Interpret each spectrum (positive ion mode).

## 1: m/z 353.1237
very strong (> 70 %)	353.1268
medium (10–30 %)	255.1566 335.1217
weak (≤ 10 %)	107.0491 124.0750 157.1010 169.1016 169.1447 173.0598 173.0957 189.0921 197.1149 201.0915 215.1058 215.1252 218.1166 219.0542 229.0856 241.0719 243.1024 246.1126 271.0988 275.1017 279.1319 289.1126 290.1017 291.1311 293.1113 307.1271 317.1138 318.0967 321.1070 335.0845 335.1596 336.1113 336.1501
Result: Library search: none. No confident formula. Small ions: 169.1447 C8H17N4+, 157.1010 C12H13+. Retention 2.6 min.

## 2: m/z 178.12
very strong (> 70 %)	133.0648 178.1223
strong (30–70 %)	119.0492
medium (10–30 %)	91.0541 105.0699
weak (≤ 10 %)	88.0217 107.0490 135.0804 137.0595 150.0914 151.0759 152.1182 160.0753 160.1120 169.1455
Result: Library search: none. No confident formula. Retention 2.6 min.

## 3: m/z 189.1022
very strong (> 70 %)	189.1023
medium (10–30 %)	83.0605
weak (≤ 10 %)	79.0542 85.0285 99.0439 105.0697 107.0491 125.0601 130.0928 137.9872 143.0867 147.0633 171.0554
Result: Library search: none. No confident formula. Small ions: 105.0697 C8H9+, 83.0605 C4H7N2+, 79.0542 C6H7+. Retention 2.6 min.

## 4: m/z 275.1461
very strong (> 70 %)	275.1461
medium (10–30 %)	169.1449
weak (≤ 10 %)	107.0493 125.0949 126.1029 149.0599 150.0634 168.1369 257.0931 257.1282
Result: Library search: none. No confident formula. Small ions: 107.0493 C7H7O+. Retention 2.7 min.

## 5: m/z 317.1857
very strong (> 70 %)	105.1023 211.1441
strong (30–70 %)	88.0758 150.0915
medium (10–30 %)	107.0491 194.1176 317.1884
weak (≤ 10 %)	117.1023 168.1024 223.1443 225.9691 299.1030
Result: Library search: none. No confident formula. Small ions: 117.1023 C5H13N2O+, 105.1023 C4H13N2O+, 88.0758 C4H10NO+. Retention 2.8 min.

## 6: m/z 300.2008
very strong (> 70 %)	89.0598
strong (30–70 %)	133.0860 283.1747
medium (10–30 %)	177.1126
weak (≤ 10 %)	195.1229 236.0936 239.1501 240.1595
Result: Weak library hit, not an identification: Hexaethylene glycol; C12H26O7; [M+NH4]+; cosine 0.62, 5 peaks. No confident formula. Small ions: 89.0598 C4H9O2+. Retention 3.1 min.

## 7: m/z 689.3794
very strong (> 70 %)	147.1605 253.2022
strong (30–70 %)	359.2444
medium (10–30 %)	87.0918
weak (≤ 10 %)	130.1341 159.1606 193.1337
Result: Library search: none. No confident formula. Small ions: 159.1606 C7H19N4+, 147.1605 C6H19N4+, 87.0918 C4H11N2+. Retention 3.1 min.

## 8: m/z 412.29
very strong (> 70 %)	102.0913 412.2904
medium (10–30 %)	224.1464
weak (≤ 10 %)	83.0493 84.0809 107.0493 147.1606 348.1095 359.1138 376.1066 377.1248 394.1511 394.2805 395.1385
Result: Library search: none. No confident formula. Small ions: 84.0809 C5H10N+, 83.0493 C5H7O+. Retention 3.2 min.

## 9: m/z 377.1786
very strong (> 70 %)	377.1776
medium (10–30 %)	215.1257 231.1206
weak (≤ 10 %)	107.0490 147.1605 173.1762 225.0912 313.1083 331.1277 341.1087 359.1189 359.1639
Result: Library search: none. No confident formula. Small ions: 147.1605 C6H19N4+. Retention 3.3 min.

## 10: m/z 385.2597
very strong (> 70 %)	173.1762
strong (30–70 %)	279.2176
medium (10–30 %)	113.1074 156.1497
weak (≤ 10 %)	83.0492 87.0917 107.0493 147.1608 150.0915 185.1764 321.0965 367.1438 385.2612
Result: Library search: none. No confident formula. Small ions: 173.1762 C8H21N4+, 113.1074 C6H13N2+, 107.0493 C7H7O+. Retention 3.3 min.

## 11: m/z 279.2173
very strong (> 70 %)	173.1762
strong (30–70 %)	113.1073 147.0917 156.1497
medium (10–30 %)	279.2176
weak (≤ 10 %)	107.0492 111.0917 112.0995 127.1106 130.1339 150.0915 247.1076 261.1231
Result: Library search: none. No confident formula. Small ions: 173.1762 C8H21N4+, 147.0917 C9H11N2+, 113.1073 C6H13N2+. Retention 3.3 min.

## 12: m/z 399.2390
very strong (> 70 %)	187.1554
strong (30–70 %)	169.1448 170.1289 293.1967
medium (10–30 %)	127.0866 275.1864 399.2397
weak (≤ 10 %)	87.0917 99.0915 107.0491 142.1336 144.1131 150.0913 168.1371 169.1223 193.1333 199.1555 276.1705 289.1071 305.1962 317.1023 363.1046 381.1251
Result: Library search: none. No confident formula. Small ions: 87.0917 C4H11N2+. Retention 3.3 min.

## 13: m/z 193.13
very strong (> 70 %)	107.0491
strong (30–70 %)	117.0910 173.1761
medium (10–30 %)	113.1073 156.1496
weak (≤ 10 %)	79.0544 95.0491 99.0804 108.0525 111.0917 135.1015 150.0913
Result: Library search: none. No confident formula. Small ions: 113.1073 C6H13N2+. Retention 3.3 min.

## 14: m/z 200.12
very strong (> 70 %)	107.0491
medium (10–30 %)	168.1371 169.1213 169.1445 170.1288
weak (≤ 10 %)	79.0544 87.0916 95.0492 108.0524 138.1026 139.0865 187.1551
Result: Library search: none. No confident formula. Small ions: 79.0544 C6H7+. Retention 3.4 min.

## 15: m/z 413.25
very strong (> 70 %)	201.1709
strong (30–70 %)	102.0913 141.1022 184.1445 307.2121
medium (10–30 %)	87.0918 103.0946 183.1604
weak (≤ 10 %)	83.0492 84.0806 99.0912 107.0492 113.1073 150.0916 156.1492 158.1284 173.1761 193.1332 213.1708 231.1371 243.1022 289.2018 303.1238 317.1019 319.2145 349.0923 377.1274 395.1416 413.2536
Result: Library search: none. No confident formula. Small ions: 150.0916 C9H12NO+, 113.1073 C6H13N2+, 87.0918 C4H11N2+. Retention 3.4 min.

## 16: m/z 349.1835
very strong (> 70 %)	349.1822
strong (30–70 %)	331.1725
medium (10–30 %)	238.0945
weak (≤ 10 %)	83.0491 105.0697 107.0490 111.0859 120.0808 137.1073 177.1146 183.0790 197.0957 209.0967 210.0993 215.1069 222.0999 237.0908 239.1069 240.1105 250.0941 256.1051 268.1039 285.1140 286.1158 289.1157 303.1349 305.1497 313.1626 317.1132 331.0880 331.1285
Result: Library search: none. No confident formula. Small ions: 120.0808 C8H10N+. Retention 3.4 min.

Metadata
Source given for the study: environmental samples
Acquired on: Q Exactive
Preparation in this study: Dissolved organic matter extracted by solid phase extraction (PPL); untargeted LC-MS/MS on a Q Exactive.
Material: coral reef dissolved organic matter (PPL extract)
Extract: solid phase extraction PPL
Setting: coral reef incubation experiment
Dataset: Coral reef DOM - REACTOME Hawaii 2017
Tags: Coral, Incubation, Marine DOM
